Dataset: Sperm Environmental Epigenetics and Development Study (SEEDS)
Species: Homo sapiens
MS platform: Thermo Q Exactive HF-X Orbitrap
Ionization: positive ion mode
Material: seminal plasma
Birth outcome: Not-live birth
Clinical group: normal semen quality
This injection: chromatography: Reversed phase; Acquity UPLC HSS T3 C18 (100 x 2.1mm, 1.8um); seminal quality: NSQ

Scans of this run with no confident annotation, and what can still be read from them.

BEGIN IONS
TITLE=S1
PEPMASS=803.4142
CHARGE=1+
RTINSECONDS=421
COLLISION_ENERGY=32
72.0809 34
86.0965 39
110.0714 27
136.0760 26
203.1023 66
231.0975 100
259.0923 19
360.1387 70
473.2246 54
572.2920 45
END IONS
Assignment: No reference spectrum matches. Formula: undetermined. By mass alone: 136.0760 C8H10NO+, 110.0714 C5H8N3+, 86.0965 C5H12N+, 72.0809 C4H10N+.

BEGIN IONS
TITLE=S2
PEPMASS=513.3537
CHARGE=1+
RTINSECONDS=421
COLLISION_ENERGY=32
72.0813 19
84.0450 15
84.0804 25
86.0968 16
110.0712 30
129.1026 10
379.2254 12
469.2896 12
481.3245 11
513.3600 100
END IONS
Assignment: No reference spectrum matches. Formula: undetermined. By mass alone: 129.1026 C6H13N2O+, 110.0712 C5H8N3+, 86.0968 C5H12N+, 84.0804 C5H10N+, 84.0450 C4H6NO+, 72.0813 C4H10N+.

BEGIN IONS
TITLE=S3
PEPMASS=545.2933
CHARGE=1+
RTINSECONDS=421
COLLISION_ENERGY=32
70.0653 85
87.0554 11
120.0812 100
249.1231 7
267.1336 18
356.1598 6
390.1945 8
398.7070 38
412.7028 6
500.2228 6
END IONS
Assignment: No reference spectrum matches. Formula: undetermined. By mass alone: 120.0812 C8H10N+, 87.0554 C3H7N2O+, 70.0653 C4H8N+. The spectrum may be mixed.

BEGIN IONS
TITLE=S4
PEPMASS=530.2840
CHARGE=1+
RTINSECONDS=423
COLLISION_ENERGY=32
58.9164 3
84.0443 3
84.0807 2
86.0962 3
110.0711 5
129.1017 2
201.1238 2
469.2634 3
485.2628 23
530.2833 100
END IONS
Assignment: Ion formula probably C26H41N3NaO7+. Another ion of the same compound would help confirm this. Confidence 0.74.
Assigned peaks: 530.2833: C26H41N3NaO7+ precursor; 485.2628: C25H38N2NaO6+; 201.1238: C9H17N2O3+; 129.1017: C6H13N2O+; 110.0711: C5H8N3+; 86.0962: C5H12N+; 84.0807: C5H10N+; 84.0443: C4H6NO+

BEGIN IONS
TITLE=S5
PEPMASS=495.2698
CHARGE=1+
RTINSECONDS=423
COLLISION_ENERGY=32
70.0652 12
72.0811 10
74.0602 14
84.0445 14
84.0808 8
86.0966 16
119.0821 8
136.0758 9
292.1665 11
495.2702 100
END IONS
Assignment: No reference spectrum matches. Formula: undetermined. By mass alone: 136.0758 C8H10NO+, 119.0821 C4H11N2O2+, 86.0966 C5H12N+, 84.0808 C5H10N+, 84.0445 C4H6NO+, 74.0602 C3H8NO+, 72.0811 C4H10N+, 70.0652 C4H8N+.

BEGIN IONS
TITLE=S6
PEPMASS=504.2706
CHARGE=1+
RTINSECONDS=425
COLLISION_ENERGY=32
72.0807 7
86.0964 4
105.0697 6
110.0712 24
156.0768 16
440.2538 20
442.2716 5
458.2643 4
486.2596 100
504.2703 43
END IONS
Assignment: C26H38N3O7+; most likely C26H37N3O7 as [M+H]+. No structure assigned. Confidence 0.75.
Assigned peaks: 504.2703: C26H38N3O7+ precursor; 486.2596: C26H36N3O6+; 458.2643: C25H36N3O5+; 442.2716: C25H36N3O4+; 440.2538: C25H34N3O4+; 156.0768: C6H10N3O2+; 110.0712: C5H8N3+; 105.0697: C8H9+; 86.0964: C5H12N+; 72.0807: C4H10N+

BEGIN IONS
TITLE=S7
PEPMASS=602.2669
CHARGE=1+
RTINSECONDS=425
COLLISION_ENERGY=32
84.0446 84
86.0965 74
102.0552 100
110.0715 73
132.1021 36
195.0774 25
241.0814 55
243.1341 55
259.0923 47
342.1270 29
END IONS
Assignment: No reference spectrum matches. Formula: undetermined. By mass alone: 132.1021 C6H14NO2+, 110.0715 C5H8N3+, 102.0552 C4H8NO2+, 86.0965 C5H12N+, 84.0446 C4H6NO+. The spectrum may be mixed.

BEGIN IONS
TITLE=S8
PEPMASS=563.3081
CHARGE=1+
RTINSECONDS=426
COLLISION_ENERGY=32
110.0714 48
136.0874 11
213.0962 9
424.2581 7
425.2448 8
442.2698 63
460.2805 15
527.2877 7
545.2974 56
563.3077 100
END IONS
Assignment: Ion formula probably C28H43N4O8+. Confidence 0.59.
Assigned peaks: 563.3077: C28H43N4O8+ precursor; 545.2974: C28H41N4O7+; 527.2877: C28H39N4O6+; 460.2805: C25H38N3O5+; 442.2698: C25H36N3O4+; 425.2448: C25H33N2O4+; 424.2581: C22H36N2O6+•; 213.0962: C7H17O7+; 136.0874: C7H10N3+; 110.0714: C5H8N3+
